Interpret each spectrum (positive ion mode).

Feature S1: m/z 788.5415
{"peaks": {"184.032": 60, "185.049": 7, "339.145": [9, "C17H23O7+"], "348.216": [7, "C20H30NO4+"], "350.306": [11, "C22H40NO2+"], "368.266": [4, "C17H38NO7+"], "446.102": 10, "448.474": 7, "502.480": 7, "504.523": 11, "522.309": 34, "524.269": 5, "606.593": 6, "619.759": 9, "640.614": 7, "647.482": [100, "C39H68O5P+"], "668.365": 5, "690.594": 27, "744.434": 8, "745.599": 19, "746.517": 12, "754.570": 7, "769.921": 18, "770.831": 8, "783.699": 5}}
ID: Tentative composition C42H79NO10P+. Likely class: Glycerophospholipids. Confidence 0.88. It comes off at 45.5 min.

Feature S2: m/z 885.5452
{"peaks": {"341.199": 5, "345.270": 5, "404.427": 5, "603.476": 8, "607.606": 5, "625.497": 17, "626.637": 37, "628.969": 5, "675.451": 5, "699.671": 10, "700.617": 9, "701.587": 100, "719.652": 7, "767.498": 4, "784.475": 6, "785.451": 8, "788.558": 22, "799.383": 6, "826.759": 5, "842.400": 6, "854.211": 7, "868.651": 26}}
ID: Tentative composition C47H82O13P+. A better scan would help confirm this. It comes off at 45.5 min.

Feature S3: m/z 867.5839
{"peaks": {"91.054": [7, "C7H7+"], "93.070": [7, "C7H9+"], "95.086": [11, "C7H11+"], "102.055": [54, "C4H8NO2+"], "105.070": [6, "C8H9+"], "109.101": [8, "C8H13+"], "117.070": [5, "C9H9+"], "119.085": [7, "C9H11+"], "131.085": [8, "C10H11+"], "133.101": [5, "C10H13+"], "145.101": [6, "C11H13+"], "159.117": [4, "C12H15+"], "184.073": [19, "C5H15NO4P+"], "239.236": [6, "C16H31O+"], "313.273": [10, "C19H37O3+"], "385.272": 6, "623.502": 100}}
ID: Likely the lipid PS 41:6 (C47H80NO10P, [M+NH4]+). Confidence 0.75. It comes off at 45.5 min.

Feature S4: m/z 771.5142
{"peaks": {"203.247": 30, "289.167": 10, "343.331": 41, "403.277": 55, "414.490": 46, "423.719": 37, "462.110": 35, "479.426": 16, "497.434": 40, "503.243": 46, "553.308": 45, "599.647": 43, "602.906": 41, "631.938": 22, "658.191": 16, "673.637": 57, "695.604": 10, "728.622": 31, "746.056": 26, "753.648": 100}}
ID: Tentative composition C42H76O10P+. This ion alone may not settle the call. Much of the strong signal is not assigned to this ion. It comes off at 45.6 min.

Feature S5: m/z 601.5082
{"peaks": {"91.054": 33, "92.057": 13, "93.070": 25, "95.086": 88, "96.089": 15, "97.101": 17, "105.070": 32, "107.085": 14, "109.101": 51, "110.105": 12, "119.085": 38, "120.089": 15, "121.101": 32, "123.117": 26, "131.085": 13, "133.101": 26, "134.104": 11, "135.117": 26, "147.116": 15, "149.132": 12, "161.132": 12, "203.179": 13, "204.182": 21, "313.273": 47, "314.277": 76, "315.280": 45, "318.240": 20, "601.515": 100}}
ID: Fragments with one fitting formula: 161.132 C12H17+, 149.132 C11H17+, 147.116 C11H15+, 135.117 C10H15+, 133.101 C10H13+, 131.085 C10H11+, 123.117 C9H15+, 121.101 C9H13+, 119.085 C9H11+, 109.101 C8H13+, 107.085 C8H11+, 105.070 C8H9+, 97.101 C7H13+, 95.086 C7H11+, 93.070 C7H9+, 91.054 C7H7+. Commonly read as 91.054 (benzyl or tropylium), though other structures fit. Formula: undetermined. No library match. It comes off at 45.7 min.

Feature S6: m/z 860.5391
{"peaks": {"653.569": 7, "674.631": 6, "675.513": [100, "C41H72O5P+"], "693.615": 5, "762.562": 17, "773.486": 14, "801.255": 16, "842.588": 6, "860.531": 9}}
ID: The ion is C48H79NO10P+. Likely class: Glycerophospholipids. A better scan would help confirm this. Confidence 0.95. It comes off at 46.0 min.

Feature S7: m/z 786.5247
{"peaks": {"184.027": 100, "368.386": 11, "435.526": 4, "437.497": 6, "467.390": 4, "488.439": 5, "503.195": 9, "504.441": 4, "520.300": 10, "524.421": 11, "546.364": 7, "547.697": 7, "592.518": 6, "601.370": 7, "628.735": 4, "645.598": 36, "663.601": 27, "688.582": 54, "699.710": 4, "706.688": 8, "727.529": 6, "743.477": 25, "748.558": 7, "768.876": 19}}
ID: Tentative composition C42H77NO10P+. It comes off at 46.2 min.

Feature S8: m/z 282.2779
{"peaks": {"95.086": [11, "C7H11+"], "97.065": [4, "C6H9O+"], "97.101": [16, "C7H13+"], "100.076": [7, "C5H10NO+"], "107.086": [4, "C8H11+"], "109.101": [9, "C8H13+"], "111.080": [6, "C7H11O+"], "111.117": [11, "C8H15+"], "114.091": [12, "C6H12NO+"], "121.101": [9, "C9H13+"], "123.117": [5, "C9H15+"], "125.096": [5, "C8H13O+"], "125.132": [4, "C9H17+"], "128.107": [9, "C7H14NO+"], "135.117": [13, "C10H15+"], "139.112": [6, "C9H15O+"], "142.122": [7, "C8H16NO+"], "149.132": [12, "C11H17+"], "153.127": [4, "C10H17O+"], "156.138": [5, "C9H18NO+"], "163.148": 8, "170.154": [5, "C10H20NO+"], "177.164": 5, "184.169": [4, "C11H22NO+ loss of C7H14"], "191.179": 4, "247.242": [37, "C18H31+ loss of H2O + NH3"], "265.252": [34, "C18H33O+ loss of NH3"], "282.279": [100, "precursor"]}}
ID: Tentatively the lipid FA 18:1 amide (C18H35NO, [M+H]+). Confidence 0.51. It comes off at 46.4 min.

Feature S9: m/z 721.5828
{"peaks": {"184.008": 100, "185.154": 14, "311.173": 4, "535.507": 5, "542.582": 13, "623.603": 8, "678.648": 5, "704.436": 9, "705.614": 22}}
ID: Tentative composition C39H82N2O7P+. A better scan would help confirm this. It comes off at 46.6 min.

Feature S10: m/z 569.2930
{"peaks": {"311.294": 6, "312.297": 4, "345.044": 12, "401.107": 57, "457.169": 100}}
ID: Tentative formulas, best first: C29H45O11+ (92% of fragment height). Top candidate: [M+H]+ of C29H44O11. Assuming C29H45O11+: peaks explained: 457.169 C21H29O11+, 401.107 C17H21O11+, 345.044 C13H13O11+, 311.294 C20H39O2+. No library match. It comes off at 46.6 min.

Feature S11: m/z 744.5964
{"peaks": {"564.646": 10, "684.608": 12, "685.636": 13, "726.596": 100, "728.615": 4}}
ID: Tentative composition C42H82NO9+. It comes off at 46.6 min.

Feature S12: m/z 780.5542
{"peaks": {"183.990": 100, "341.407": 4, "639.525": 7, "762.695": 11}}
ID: Tentative composition C44H79NO8P+. A better scan would help confirm this. It comes off at 46.7 min.

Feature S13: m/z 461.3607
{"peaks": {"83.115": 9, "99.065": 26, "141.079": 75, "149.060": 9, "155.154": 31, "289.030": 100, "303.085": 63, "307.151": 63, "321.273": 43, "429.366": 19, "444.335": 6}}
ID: Tentative composition C29H49O4+. This ion alone may not settle the call. Much of the strong signal is not assigned to this ion. It comes off at 46.7 min.

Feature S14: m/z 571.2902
{"peaks": {"403.104": [19, "C15H26NaO7P2+"], "458.173": 8, "459.167": [100, "C19H34NaO7P2+"], "515.230": [13, "C23H42NaO7P2+ loss of C4H8"]}}
ID: Tentatively Belfosdil, CCCCOP(=O)(CC(CCOc1ccccc1)CP(=O)(OCCCC)OCCCC)OCCCC (C27H50O7P2, [M+Na]+). Likely class: Organic phosphonic acids and derivatives. Confidence 0.57. It comes off at 46.7 min.
Ranked candidates for C27H50O7P2 [M+Na]+: Belfosdil, CCCCOP(=O)(CC(CCOc1ccccc1)CP(=O)(OCCCC)OCCCC)OCCCC (57%) | not listed (43%)

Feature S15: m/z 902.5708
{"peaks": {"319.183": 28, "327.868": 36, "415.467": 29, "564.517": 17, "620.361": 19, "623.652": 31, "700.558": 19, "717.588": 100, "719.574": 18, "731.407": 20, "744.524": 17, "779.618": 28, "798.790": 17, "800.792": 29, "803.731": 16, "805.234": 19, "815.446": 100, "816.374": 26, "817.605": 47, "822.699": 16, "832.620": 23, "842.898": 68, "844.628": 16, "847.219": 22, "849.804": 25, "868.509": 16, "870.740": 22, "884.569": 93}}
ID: Tentative composition C47H85NO13P+. A better scan would help confirm this. It comes off at 46.7 min.

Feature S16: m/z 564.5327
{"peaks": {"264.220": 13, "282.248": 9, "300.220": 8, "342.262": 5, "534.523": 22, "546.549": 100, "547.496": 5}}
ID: The ion is C36H70NO3+. A better scan would help confirm this. Much of the strong signal is not assigned to this ion. It comes off at 46.8 min.

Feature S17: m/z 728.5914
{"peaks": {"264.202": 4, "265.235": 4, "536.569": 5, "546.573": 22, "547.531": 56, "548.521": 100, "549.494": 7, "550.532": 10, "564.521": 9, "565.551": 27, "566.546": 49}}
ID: Tentatively the lipid HexCer 36:2;O2 (C42H79NO8, [M+H]+). What was isolated is the M+2 isotope of that ion. Confidence 0.70. It comes off at 46.8 min.

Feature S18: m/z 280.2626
{"peaks": {"95.086": [23, "C7H11+"], "97.101": [11, "C7H13+"], "109.101": [24, "C8H13+"], "114.091": [12, "C6H12NO+"], "119.085": [6, "C9H11+"], "121.101": [11, "C9H13+"], "123.117": [16, "C9H15+"], "128.107": [11, "C7H14NO+"], "133.101": [10, "C10H13+"], "135.117": [12, "C10H15+"], "137.132": [9, "C10H17+"], "142.122": [9, "C8H16NO+"], "147.117": [11, "C11H15+"], "149.132": [14, "C11H17+"], "151.148": [10, "C11H19+"], "156.138": [6, "C9H18NO+"], "161.132": 11, "163.148": [12, "C12H19+"], "165.164": [12, "C12H21+"], "170.154": [6, "C10H20NO+"], "175.148": 11, "179.179": [11, "C13H23+"], "184.169": [6, "C11H22NO+ loss of C7H12"], "189.164": 7, "198.185": [6, "C12H24NO+ loss of C6H10"], "245.226": [80, "C18H29+ loss of H2O + NH3"], "263.237": [99, "C18H31O+ loss of NH3"], "280.263": [100, "precursor"]}}
ID: Likely the lipid FA 18:2 amide (C18H33NO, [M+H]+). Confidence 0.72. It comes off at 46.8 min.

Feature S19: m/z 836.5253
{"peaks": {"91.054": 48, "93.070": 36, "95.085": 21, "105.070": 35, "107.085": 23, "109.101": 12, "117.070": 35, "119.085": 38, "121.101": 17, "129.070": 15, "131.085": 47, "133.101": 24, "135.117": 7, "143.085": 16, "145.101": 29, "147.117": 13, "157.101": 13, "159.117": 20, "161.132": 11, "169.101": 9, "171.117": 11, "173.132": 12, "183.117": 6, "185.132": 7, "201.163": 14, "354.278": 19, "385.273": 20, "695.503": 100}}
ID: Fragments with one fitting formula: 173.132 C13H17+, 171.117 C13H15+, 169.101 C13H13+, 161.132 C12H17+, 159.117 C12H15+, 157.101 C12H13+, 147.117 C11H15+, 145.101 C11H13+, 143.085 C11H11+, 135.117 C10H15+, 133.101 C10H13+, 131.085 C10H11+, 129.070 C10H9+, 121.101 C9H13+, 119.085 C9H11+, 117.070 C9H9+, 109.101 C8H13+, 107.085 C8H11+, 105.070 C8H9+, 95.085 C7H11+, 93.070 C7H9+, 91.054 C7H7+. Commonly read as 91.054 (benzyl or tropylium), though other structures fit. Formula: undetermined. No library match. It comes off at 47.0 min.

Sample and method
Sample origin: Mus musculus
MS platform: LTQ Orbitrap Velos
Strain: C57BL/6J
Method: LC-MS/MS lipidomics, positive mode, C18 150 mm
Material: brain cortex
Time: 6 days
Extract: MPLEx chloroform/methanol, lipid phase
Treatment: West Nile virus E218A mutant
Project: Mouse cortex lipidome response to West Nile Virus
